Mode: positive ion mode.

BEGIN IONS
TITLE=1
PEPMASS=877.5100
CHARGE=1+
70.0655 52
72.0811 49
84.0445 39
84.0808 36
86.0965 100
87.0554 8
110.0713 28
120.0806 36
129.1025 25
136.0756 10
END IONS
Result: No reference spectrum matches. No formula scored well. Small ions: 136.0756 C8H10NO+, 129.1025 C6H13N2O+, 120.0806 C8H10N+, 110.0713 C5H8N3+, 87.0554 C3H7N2O+, 86.0965 C5H12N+, 84.0808 C5H10N+, 84.0445 C4H6NO+, 72.0811 C4H10N+, 70.0655 C4H8N+. Often a marker: 120.0806 (phenylalanine immonium), 110.0713 (histidine immonium), 86.0965 (leucine or isoleucine immonium); isomers are possible. Eluted at 294 s.

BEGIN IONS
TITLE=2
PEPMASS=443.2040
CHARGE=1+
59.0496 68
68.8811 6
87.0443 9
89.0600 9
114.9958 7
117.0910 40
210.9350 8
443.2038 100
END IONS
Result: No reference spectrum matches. Candidate ion formulas, none certain: C18H36O10P+, score 0.69; C23H32NaO7+, score 0.27. If right, neutral C18H35O10P, [M+H]+. Under C18H36O10P+: assigned ions: 117.0910 C6H13O2+, 89.0600 C4H9O2+, 87.0443 C4H7O2+, 59.0496 C3H7O+. Eluted at 253 s.

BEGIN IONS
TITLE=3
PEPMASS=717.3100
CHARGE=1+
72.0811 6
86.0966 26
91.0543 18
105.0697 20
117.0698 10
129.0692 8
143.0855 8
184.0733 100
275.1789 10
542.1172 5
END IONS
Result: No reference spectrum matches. No formula scored well. Small ions: 143.0855 C11H11+, 117.0698 C9H9+, 105.0697 C8H9+, 91.0543 C7H7+, 86.0966 C5H12N+, 72.0811 C4H10N+. Often a marker: 91.0543 (benzyl or tropylium); isomers are possible. Eluted at 384 s.

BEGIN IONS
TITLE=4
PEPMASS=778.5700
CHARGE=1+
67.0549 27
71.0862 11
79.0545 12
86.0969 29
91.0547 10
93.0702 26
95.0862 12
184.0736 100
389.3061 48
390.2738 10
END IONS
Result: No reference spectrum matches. No formula scored well. Small ions: 95.0862 C7H11+, 93.0702 C7H9+, 91.0547 C7H7+, 86.0969 C5H12N+, 79.0545 C6H7+, 71.0862 C5H11+, 67.0549 C5H7+. Eluted at 445 s.

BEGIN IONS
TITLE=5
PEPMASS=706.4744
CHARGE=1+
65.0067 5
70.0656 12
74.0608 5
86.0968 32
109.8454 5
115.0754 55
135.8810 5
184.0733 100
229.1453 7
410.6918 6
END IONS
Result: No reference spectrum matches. No formula scored well. Small ions: 115.0754 C6H11O2+, 86.0968 C5H12N+, 70.0656 C4H8N+. Eluted at 366 s.

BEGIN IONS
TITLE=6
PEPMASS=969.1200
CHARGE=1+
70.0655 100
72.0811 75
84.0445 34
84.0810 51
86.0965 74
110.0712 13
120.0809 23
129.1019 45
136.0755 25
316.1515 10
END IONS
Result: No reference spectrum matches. No formula scored well. Small ions: 136.0755 C8H10NO+, 120.0809 C8H10N+, 110.0712 C5H8N3+, 86.0965 C5H12N+, 84.0810 C5H10N+, 84.0445 C4H6NO+, 72.0811 C4H10N+, 70.0655 C4H8N+. Often a marker: 136.0755 (tyrosine immonium), 120.0809 (phenylalanine immonium), 86.0965 (leucine or isoleucine immonium); isomers are possible. Eluted at 261 s.

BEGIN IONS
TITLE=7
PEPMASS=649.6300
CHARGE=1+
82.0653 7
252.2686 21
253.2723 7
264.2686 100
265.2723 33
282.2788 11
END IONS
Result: A weak lead: Cer 42:2;O2, C42H81NO3, [M+H]+. The selected precursor is its M+1 isotope peak. Estimated probability 0.56. Eluted at 569 s.

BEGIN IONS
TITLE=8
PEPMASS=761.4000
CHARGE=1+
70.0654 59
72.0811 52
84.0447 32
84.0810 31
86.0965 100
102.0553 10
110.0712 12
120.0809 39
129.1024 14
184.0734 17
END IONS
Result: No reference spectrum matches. No formula scored well. Small ions: 129.1024 C6H13N2O+, 120.0809 C8H10N+, 110.0712 C5H8N3+, 102.0553 C4H8NO2+, 86.0965 C5H12N+, 84.0810 C5H10N+, 84.0447 C4H6NO+, 72.0811 C4H10N+, 70.0654 C4H8N+. Often a marker: 120.0809 (phenylalanine immonium), 84.0810 (lysine or pipecolate immonium), 84.0447 (glutamate or glutamine fragment); isomers are possible. Eluted at 294 s.

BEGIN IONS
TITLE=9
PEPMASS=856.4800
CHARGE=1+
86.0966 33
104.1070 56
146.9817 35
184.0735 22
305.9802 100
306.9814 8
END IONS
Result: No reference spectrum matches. No formula scored well. Small ions: 104.1070 C5H14NO+, 86.0966 C5H12N+. Often a marker: 104.1070 (choline); isomers are possible. Eluted at 550 s.

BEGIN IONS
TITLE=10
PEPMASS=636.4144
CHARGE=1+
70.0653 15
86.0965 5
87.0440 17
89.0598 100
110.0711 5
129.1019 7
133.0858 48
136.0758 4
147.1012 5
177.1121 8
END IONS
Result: Best ion formula, uncertain: C28H62NO14+. Likely class: Organooxygen compounds. Estimated probability 0.60. Eluted at 204 s.
Assigned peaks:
  177.1121 C8H17O4+
  147.1012 C7H15O3+
  133.0858 C6H13O3+
  89.0598 C4H9O2+
  87.0440 C4H7O2+
Chance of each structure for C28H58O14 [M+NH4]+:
  OCCOCCOCCOCCOCCOCCOCCCCOCCOCCOCCOCCOCCOCCO (in silico) 0.10
  CCOCCOCCOCCOCCOCCOCCOCCOCCOCCOCCOCCOCCOCCO 0.04
  something else 0.86

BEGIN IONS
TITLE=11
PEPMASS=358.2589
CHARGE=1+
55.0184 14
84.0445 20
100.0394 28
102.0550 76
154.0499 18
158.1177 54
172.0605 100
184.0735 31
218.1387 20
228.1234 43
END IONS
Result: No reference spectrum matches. No formula scored well. Small ions: 158.1177 C8H16NO2+, 154.0499 C7H8NO3+, 102.0550 C4H8NO2+, 100.0394 C4H6NO2+, 84.0445 C4H6NO+, 55.0184 C3H3O+. Often a marker: 84.0445 (glutamate or glutamine fragment); isomers are possible. Eluted at 405 s.

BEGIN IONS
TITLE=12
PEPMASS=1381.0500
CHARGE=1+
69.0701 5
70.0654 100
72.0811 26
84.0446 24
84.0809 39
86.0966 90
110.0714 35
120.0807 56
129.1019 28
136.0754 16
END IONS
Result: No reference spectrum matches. No formula scored well. Small ions: 136.0754 C8H10NO+, 120.0807 C8H10N+, 110.0714 C5H8N3+, 86.0966 C5H12N+, 84.0809 C5H10N+, 84.0446 C4H6NO+, 72.0811 C4H10N+, 70.0654 C4H8N+. Often a marker: 136.0754 (tyrosine immonium), 120.0807 (phenylalanine immonium), 110.0714 (histidine immonium); isomers are possible. Eluted at 281 s.

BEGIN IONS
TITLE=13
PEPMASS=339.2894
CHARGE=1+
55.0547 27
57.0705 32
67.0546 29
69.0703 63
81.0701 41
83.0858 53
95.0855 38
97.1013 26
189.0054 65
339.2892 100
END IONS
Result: Composition C21H39O3+; not identified further. Likely class: Glycerolipids. Estimated probability 0.94. Eluted at 710 s.
Assigned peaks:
  339.2892 C21H39O3+ (precursor)
  97.1013 C7H13+
  95.0855 C7H11+
  83.0858 C6H11+
  81.0701 C6H9+
  69.0703 C5H9+
  67.0546 C5H7+
  57.0705 C4H9+
  55.0547 C4H7+

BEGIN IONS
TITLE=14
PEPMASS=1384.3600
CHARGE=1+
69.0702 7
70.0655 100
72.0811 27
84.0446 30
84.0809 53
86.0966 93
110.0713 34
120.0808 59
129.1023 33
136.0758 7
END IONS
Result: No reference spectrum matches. No formula scored well. Small ions: 136.0758 C8H10NO+, 129.1023 C6H13N2O+, 120.0808 C8H10N+, 110.0713 C5H8N3+, 86.0966 C5H12N+, 84.0809 C5H10N+, 84.0446 C4H6NO+, 72.0811 C4H10N+, 70.0655 C4H8N+, 69.0702 C5H9+. Often a marker: 120.0808 (phenylalanine immonium), 110.0713 (histidine immonium), 84.0809 (lysine or pipecolate immonium); isomers are possible. Eluted at 280 s.

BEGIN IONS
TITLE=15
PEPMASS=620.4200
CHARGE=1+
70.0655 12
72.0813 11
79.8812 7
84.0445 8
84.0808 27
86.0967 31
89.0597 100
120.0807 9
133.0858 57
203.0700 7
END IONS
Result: Best ion formula, uncertain: C28H62NO13+. Likely class: Organooxygen compounds. A better scan would help confirm this. Estimated probability 0.81. Eluted at 225 s.
Assigned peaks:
  203.0700 C12H11O3+
  133.0858 C6H13O3+
  89.0597 C4H9O2+

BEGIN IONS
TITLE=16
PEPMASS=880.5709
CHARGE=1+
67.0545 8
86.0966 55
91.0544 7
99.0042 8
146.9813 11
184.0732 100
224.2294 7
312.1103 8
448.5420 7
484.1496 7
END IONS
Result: Ion C48H83NO11P+, likely [M+H]+ of C48H82NO11P; structure open. Estimated probability 0.73. Eluted at 481 s.
Assigned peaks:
  184.0732 C5H15NO4P+
  91.0544 C7H7+
  86.0966 C5H12N+
  67.0545 C5H7+

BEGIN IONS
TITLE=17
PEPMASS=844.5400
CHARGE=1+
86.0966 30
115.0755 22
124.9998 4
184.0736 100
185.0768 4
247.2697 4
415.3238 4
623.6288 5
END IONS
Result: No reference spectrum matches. No formula scored well. Small ions: 115.0755 C6H11O2+, 86.0966 C5H12N+. Eluted at 479 s.

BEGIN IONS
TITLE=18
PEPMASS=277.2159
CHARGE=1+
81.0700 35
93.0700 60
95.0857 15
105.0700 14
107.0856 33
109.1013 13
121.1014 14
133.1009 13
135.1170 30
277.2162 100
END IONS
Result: Likely the lipid FA 18:3;O (C18H30O3, [M+H-H2O]+). Estimated probability 0.71. Eluted at 454 s.
Assigned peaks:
  277.2162 C18H29O2+ (precursor)
  135.1170 C10H15+
  133.1009 C10H13+
  121.1014 C9H13+
  109.1013 C8H13+
  107.0856 C8H11+
  105.0700 C8H9+
  95.0857 C7H11+
  93.0700 C7H9+
  81.0700 C6H9+

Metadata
Source: Mus musculus
Mass spectrometer: Q Exactive
Preparation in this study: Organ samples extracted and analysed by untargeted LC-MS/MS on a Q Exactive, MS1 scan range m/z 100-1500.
Material: heart
Sex: female
Project: ABX 3D Mouse Plates 22-28
